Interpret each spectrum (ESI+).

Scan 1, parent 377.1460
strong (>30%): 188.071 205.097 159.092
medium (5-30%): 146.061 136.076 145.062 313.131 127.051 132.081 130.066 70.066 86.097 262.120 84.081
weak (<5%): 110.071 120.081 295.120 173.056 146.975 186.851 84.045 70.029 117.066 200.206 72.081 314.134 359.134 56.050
Likely NC(CC(=O)O)C(=O)NCC(=O)NC(Cc1c[nH]c2ccccc12)C(=O)O or a close isomer (C17H20N4O6, [M+H]+). (p = 0.73). It comes off at 2.1 min.
Possible structures for C17H20N4O6 [M+H]+ (probability): 0.73 NC(CC(=O)O)C(=O)NCC(=O)NC(Cc1c[nH]c2ccccc12)C(=O)O | 0.27 none of these
Peak formulas, by exact mass: 70.066: C4H8N+ | 84.081: C5H10N+ | 86.097: C5H12N+ | 110.071: C5H8N3+ | 120.081: C8H10N+ | 127.051: C5H7N2O2+ | 130.066: C9H8N+ | 132.081: C9H10N+ | 136.076: C8H10NO+ | 145.062: C5H9N2O3+ | 146.061: C9H8NO+ | 159.092: C10H11N2+ | 188.071: C11H10NO2+ | 205.097: C11H13N2O2+

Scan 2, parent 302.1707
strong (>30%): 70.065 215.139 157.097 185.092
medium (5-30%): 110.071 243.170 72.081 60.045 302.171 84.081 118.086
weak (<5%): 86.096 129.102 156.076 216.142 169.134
Likely Ser-Pro-Val, CC(C)C(NC(=O)C1CCCN1C(=O)C(N)CO)C(=O)O or a close isomer (C13H23N3O5, [M+H]+). (p = 0.72). It comes off at 0.5 min.
Possible structures for C13H23N3O5 [M+H]+ (probability): 0.72 Ser-Pro-Val, CC(C)C(NC(=O)C1CCCN1C(=O)C(N)CO)C(=O)O | 0.28 none of these
Peak formulas, by exact mass: 60.045: C2H6NO+ | 70.065: C4H8N+ | 72.081: C4H10N+ | 84.081: C5H10N+ | 86.096: C5H12N+ | 110.071: C5H8N3+ | 118.086: C5H12NO2+ | 157.097: C7H13N2O2+ | 185.092: C8H13N2O3+ | 215.139: C10H19N2O3+ (C3H5NO2 lost) | 243.170: C12H23N2O3+ (CHNO2 lost) | 302.171: C13H24N3O5+ precursor

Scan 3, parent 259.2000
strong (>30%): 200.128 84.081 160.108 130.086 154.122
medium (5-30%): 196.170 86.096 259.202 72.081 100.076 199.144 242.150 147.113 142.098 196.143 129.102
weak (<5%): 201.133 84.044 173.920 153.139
Ion C13H27N2O3+, likely [M+H]+ of C13H26N2O3; structure open. Class: Carboxylic acids and derivatives. (p = 0.71). It comes off at 0.9 min.
Peak formulas, by exact mass: 72.081: C4H10N+ | 84.044: C4H6NO+ | 84.081: C5H10N+ | 86.096: C5H12N+ | 100.076: C5H10NO+ | 129.102: C6H13N2O+ | 130.086: C6H12NO2+ | 147.113: C6H15N2O2+ | 154.122: C9H16NO+ | 196.170: C12H22NO+ (CH5NO2 lost) | 199.144: C10H19N2O2+ (C3H8O lost) | 200.128: C10H18NO3+ (C3H9N lost) | 259.202: C13H27N2O3+ precursor

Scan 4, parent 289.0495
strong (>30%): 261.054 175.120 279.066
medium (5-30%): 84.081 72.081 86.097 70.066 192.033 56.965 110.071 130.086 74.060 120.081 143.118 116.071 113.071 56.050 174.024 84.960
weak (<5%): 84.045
Losses from the precursor: CO to 261.054. By mass alone: 130.086 C6H12NO2+, 120.081 C8H10N+, 116.071 C5H10NO2+, 113.071 C5H9N2O+, 86.097 C5H12N+, 84.081 C5H10N+, 74.060 C3H8NO+, 72.081 C4H10N+, 70.066 C4H8N+, 56.050 C3H6N+. Possible markers: 86.097 (leucine or isoleucine immonium), 84.081 (lysine or pipecolate immonium). No confident formula. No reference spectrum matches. It comes off at 0.9 min.

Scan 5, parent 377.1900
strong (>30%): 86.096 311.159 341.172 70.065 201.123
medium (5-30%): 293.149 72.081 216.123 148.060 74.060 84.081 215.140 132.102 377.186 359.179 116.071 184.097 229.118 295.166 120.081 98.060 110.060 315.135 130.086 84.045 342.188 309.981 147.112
By mass alone: 147.112 C6H15N2O2+, 132.102 C6H14NO2+, 120.081 C8H10N+, 116.071 C5H10NO2+, 110.060 C6H8NO+, 98.060 C5H8NO+, 86.096 C5H12N+, 84.081 C5H10N+, 84.045 C4H6NO+, 74.060 C3H8NO+, 72.081 C4H10N+, 70.065 C4H8N+. Possible markers: 86.096 (leucine or isoleucine immonium), 70.065 (proline immonium). Tentative formulas, best first: C16H29N2O8+ 0.42. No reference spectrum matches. It comes off at 0.6 min.

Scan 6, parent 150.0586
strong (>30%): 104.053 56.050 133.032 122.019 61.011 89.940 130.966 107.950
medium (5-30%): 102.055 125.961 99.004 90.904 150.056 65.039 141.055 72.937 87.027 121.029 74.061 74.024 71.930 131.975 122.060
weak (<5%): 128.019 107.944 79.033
[M+H]+ of C5H11NO2S, probably Methionine, CSCCC(N)C(=O)O. (p = 0.89). It comes off at 1.0 min.
Possible structures for C5H11NO2S [M+H]+ (probability): 0.89 Methionine, CSCCC(N)C(=O)O | 0.11 none of these
Peak formulas, by exact mass: 56.050: C3H6N+ (C2H6O2S lost) | 61.011: C2H5S+ (C3H7NO2 lost) | 65.039: C5H5+ (H7NO2S lost) | 74.024: C2H4NO2+ (C3H8S lost) | 74.061: C3H8NO+ (C2H4OS lost) | 87.027: C4H7S+ (CH5NO2 lost) | 102.055: C4H8NO2+ (CH4S lost) | 104.053: C4H10NS+ (CH2O2 lost) | 133.032: C5H9O2S+ (NH3 lost)

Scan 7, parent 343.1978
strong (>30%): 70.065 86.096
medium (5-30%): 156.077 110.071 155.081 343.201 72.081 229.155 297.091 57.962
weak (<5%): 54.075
Ion C15H27N4O5+, likely [M+H]+ of C15H26N4O5; structure open. (p = 0.89). It comes off at 1.3 min.
Peak formulas, by exact mass: 70.065: C4H8N+ | 72.081: C4H10N+ | 86.096: C5H12N+ | 110.071: C5H8N3+ | 155.081: C7H11N2O2+ | 156.077: C6H10N3O2+ | 229.155: C11H21N2O3+ | 343.201: C15H27N4O5+ precursor

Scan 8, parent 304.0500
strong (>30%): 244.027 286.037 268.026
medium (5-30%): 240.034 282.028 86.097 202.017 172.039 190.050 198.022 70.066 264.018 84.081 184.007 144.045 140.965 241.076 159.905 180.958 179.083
Ion C11H14NO7S+, likely [M+H]+ of C11H13NO7S; structure open. (p = 0.73). It comes off at 1.7 min.
Peak formulas, by exact mass: 70.066: C4H8N+ | 84.081: C5H10N+ | 172.039: C10H6NO2+ | 184.007: C7H6NO3S+ | 190.050: C10H8NO3+ | 198.022: C8H8NO3S+ | 202.017: C7H8NO4S+ | 244.027: C9H10NO5S+ (C2H4O2 lost) | 264.018: C8H10NO7S+ (C3H4 lost) | 268.026: C11H10NO5S+ (2 H2O lost) | 286.037: C11H12NO6S+ (H2O lost)

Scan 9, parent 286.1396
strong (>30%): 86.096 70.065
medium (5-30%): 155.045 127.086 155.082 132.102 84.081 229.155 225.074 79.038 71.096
Tentative composition C12H20N3O5+. This spectrum alone may not be enough to confirm it. (p = 0.69). It comes off at 1.4 min.
Peak formulas, by exact mass: 70.065: C4H8N+ | 79.038: C2H7O3+ | 84.081: C5H10N+ | 86.096: C5H12N+ | 127.086: C6H11N2O+ | 132.102: C6H14NO2+ | 155.045: C6H7N2O3+ | 155.082: C7H11N2O2+

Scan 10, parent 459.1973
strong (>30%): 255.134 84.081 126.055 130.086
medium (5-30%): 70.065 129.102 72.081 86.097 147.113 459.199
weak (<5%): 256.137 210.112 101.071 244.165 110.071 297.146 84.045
Tentative formulas, best first: C21H27N6O6+ 0.57. If right, neutral C21H26N6O6, [M+H]+. If C21H27N6O6+: peaks explained: 255.134 C12H19N2O4+, 244.165 C11H22N3O3+, 210.112 C11H16NO3+, 147.113 C6H15N2O2+, 130.086 C6H12NO2+, 129.102 C6H13N2O+, 126.055 C6H8NO2+, 110.071 C5H8N3+, 101.071 C4H9N2O+, 86.097 C5H12N+, 84.081 C5H10N+, 72.081 C4H10N+, 70.065 C4H8N+. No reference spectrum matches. It comes off at 0.5 min.

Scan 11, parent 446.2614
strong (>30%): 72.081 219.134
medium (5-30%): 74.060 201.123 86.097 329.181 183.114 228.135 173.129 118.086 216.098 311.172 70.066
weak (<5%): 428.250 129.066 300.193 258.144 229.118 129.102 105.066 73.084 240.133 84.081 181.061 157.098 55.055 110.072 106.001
Ion C19H36N5O7+, likely [M+H]+ of C19H35N5O7; structure open. (p = 0.76). It comes off at 2.2 min.
Peak formulas, by exact mass: 70.066: C4H8N+ | 72.081: C4H10N+ | 74.060: C3H8NO+ | 86.097: C5H12N+ | 118.086: C5H12NO2+ | 129.066: C5H9N2O2+ | 173.129: C8H17N2O2+ | 183.114: C9H15N2O2+ | 201.123: C9H17N2O3+ | 216.098: C8H14N3O4+ | 219.134: C9H19N2O4+ | 228.135: C10H18N3O3+ | 311.172: C14H23N4O4+ | 329.181: C14H25N4O5+ | 428.250: C19H34N5O6+ (H2O lost)

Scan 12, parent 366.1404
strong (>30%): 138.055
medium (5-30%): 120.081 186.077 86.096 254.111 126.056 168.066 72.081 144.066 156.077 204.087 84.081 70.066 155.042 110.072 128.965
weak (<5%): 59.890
Likely Gal.beta.1-4GlcNAc, CC(=O)NC1C(O)OC(CO)C(OC2OC(CO)C(O)C(O)C2O)C1O or a close isomer (C14H25NO11, [M+H-H2O]+). (p = 0.89). It comes off at 1.9 min.
Possible structures for C14H25NO11 [M+H-H2O]+ (probability): 0.35 Gal.beta.1-4GlcNAc, CC(=O)NC1C(O)OC(CO)C(OC2OC(CO)C(O)C(O)C2O)C1O | 0.06 Glycan Lacto-N-biose, CC(=O)NC1C(O)OC(CO)C(O)C1OC1OC(CO)C(O)C(O)C1O | 0.59 none of these
Peak formulas, by exact mass: 70.066: C4H8N+ | 72.081: C4H10N+ | 84.081: C5H10N+ | 86.096: C5H12N+ | 120.081: C8H10N+ | 126.056: C6H8NO2+ | 138.055: C7H8NO2+ | 144.066: C6H10NO3+ | 168.066: C8H10NO3+ | 186.077: C8H12NO4+ | 204.087: C8H14NO5+

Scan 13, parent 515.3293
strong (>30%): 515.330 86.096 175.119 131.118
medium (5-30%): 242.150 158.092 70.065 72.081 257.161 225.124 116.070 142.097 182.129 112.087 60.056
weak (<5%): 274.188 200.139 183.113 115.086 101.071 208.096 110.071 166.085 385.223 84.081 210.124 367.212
Tentative composition C22H43N8O6+. (p = 0.71). It comes off at 0.6 min.
Peak formulas, by exact mass: 70.065: C4H8N+ | 72.081: C4H10N+ | 86.096: C5H12N+ | 112.087: C5H10N3+ | 116.070: C5H10NO2+ | 131.118: C6H15N2O+ | 142.097: C6H12N3O+ | 158.092: C6H12N3O2+ | 175.119: C6H15N4O2+ | 182.129: C9H16N3O+ | 200.139: C9H18N3O2+ | 225.124: C11H17N2O3+ | 242.150: C11H20N3O3+ | 257.161: C11H21N4O3+ | 274.188: C11H24N5O3+ | 515.330: C22H43N8O6+ precursor

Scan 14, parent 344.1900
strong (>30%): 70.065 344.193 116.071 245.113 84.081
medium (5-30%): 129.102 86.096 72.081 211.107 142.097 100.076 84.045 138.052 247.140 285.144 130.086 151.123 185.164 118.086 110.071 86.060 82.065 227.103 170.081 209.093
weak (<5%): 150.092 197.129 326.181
Tentative composition C14H26N5O5+. (p = 0.68). It comes off at 0.5 min.
Peak formulas, by exact mass: 70.065: C4H8N+ | 72.081: C4H10N+ | 82.065: C5H8N+ | 84.045: C4H6NO+ | 84.081: C5H10N+ | 86.060: C4H8NO+ | 86.096: C5H12N+ | 100.076: C5H10NO+ | 110.071: C5H8N3+ | 116.071: C5H10NO2+ | 118.086: C5H12NO2+ | 129.102: C6H13N2O+ | 130.086: C6H12NO2+ | 142.097: C6H12N3O+ | 150.092: C9H12NO+ | 151.123: C9H15N2+ | 170.081: C8H12NO3+ | 185.164: C10H21N2O+ | 197.129: C10H17N2O2+ | 209.093: C10H13N2O3+ | 211.107: C10H15N2O3+ | 227.103: C10H15N2O4+ | 245.113: C10H17N2O5+ (C4H9N3 lost) | 247.140: C9H19N4O4+ (C5H7NO lost) | 285.144: C13H21N2O5+ (CH5N3 lost) | 326.181: C14H24N5O4+ (H2O lost) | 344.193: C14H26N5O5+ precursor

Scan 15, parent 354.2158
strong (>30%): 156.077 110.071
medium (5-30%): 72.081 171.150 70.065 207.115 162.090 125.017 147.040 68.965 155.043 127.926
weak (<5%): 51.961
By mass alone: 171.150 C9H19N2O+, 156.077 C6H10N3O2+, 110.071 C5H8N3+, 72.081 C4H10N+, 70.065 C4H8N+. Possible markers: 110.071 (histidine immonium). No confident formula. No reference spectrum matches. It comes off at 0.8 min.

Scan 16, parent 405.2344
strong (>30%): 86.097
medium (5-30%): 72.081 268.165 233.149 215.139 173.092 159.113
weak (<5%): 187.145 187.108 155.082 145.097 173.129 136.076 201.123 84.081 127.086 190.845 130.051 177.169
Ion C17H33N4O7+, likely [M+H]+ of C17H32N4O7; structure open. (p = 0.74). It comes off at 0.7 min.
Peak formulas, by exact mass: 72.081: C4H10N+ | 86.097: C5H12N+ | 159.113: C7H15N2O2+ | 173.092: C7H13N2O3+ | 187.145: C9H19N2O2+ | 215.139: C10H19N2O3+ | 233.149: C10H21N2O4+ | 268.165: C13H22N3O3+

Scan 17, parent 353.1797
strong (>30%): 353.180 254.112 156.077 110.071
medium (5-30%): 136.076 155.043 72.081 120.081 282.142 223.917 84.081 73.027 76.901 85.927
Tentative composition C14H26N4NaO5+. (p = 0.55). It comes off at 0.8 min.
Peak formulas, by exact mass: 72.081: C4H10N+ | 84.081: C5H10N+ | 110.071: C5H8N3+ | 120.081: C8H10N+ | 136.076: C8H10NO+ | 155.043: C4H8N2NaO3+ | 156.077: C6H10N3O2+ | 254.112: C9H17N3NaO4+ (C5H9NO lost) | 282.142: C11H21N3NaO4+ (C3H5NO lost) | 353.180: C14H26N4NaO5+ precursor

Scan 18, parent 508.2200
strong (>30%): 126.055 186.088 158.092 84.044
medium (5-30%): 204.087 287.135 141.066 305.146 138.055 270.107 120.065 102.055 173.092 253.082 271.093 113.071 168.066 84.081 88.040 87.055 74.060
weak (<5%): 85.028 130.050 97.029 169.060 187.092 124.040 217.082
By mass alone: 173.092 C7H13N2O3+, 168.066 C8H10NO3+, 158.092 C6H12N3O2+, 141.066 C6H9N2O2+, 138.055 C7H8NO2+, 126.055 C6H8NO2+, 120.065 C4H10NO3+, 113.071 C5H9N2O+, 102.055 C4H8NO2+, 88.040 C3H6NO2+, 87.055 C3H7N2O+, 84.081 C5H10N+, 84.044 C4H6NO+, 74.060 C3H8NO+. Possible markers: 84.044 (glutamate or glutamine fragment). No confident formula. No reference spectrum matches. It comes off at 0.3 min.

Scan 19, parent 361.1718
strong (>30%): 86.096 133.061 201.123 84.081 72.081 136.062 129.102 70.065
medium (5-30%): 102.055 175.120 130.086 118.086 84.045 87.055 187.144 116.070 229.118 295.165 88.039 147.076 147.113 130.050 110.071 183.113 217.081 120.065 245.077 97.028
Ion C14H25N4O7+, likely [M+H]+ of C14H24N4O7; structure open. (p = 0.88). It comes off at 0.4 min.
Peak formulas, by exact mass: 70.065: C4H8N+ | 72.081: C4H10N+ | 84.045: C4H6NO+ | 84.081: C5H10N+ | 86.096: C5H12N+ | 87.055: C3H7N2O+ | 88.039: C3H6NO2+ | 97.028: C5H5O2+ | 102.055: C4H8NO2+ | 110.071: C5H8N3+ | 116.070: C5H10NO2+ | 118.086: C5H12NO2+ | 120.065: C4H10NO3+ | 129.102: C6H13N2O+ | 130.050: C5H8NO3+ | 130.086: C6H12NO2+ | 133.061: C4H9N2O3+ | 147.076: C5H11N2O3+ | 147.113: C6H15N2O2+ | 175.120: C6H15N4O2+ | 183.113: C9H15N2O2+ | 187.144: C9H19N2O2+ | 201.123: C9H17N2O3+ | 217.081: C8H13N2O5+ | 229.118: C10H17N2O4+ | 245.077: C9H13N2O6+

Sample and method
Sample origin: Mus musculus
MS platform: Q Exactive
Study design: Fecal metabolomics of male C57BL/6N mice in a sleep deprivation and social defeat stress study, sampled at four time points (surgery, pre-sleep deprivation, post-stress, necropsy). Mice received either MV or BBS treatment, and control groups include ad libitum sleep and home cage animals.
Preparation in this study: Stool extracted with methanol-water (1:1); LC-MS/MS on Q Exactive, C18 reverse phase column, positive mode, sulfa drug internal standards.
Treatment: MV
Latitude and longitude as deposited: 42.06 N, 87.67 W
Extract: methanol-water (1:1)
Method: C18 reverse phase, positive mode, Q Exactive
Sleep: ad libitum
Material: stool
Strain: C57BL/6N
Time: necropsy
Dataset: ONR Primary - Stool
Repository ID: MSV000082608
